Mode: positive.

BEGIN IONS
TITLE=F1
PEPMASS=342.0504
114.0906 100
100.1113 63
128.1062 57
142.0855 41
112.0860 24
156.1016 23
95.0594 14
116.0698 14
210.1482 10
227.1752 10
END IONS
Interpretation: Tentative composition C16H12N3O4S+. This scan alone may not settle the call. tR 5.5 min.

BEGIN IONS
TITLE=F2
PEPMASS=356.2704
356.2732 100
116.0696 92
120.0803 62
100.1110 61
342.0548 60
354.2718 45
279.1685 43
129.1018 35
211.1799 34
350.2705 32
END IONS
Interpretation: By mass alone: 116.0696 C5H10NO2+, 100.1110 C6H14N+. tR 5.5 min.

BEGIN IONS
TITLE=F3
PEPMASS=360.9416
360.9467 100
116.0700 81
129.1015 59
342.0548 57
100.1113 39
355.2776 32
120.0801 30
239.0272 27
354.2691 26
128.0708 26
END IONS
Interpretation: By mass alone: 116.0700 C5H10NO2+, 100.1113 C6H14N+. tR 5.5 min.

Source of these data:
Organism: Photorhabdus or Xenorhabdus
Mass spectrometer: impact
Preparation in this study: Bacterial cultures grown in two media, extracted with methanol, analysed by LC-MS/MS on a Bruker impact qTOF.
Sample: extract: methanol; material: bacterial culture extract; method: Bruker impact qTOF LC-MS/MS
Dataset: PhotoXeno Thai screen
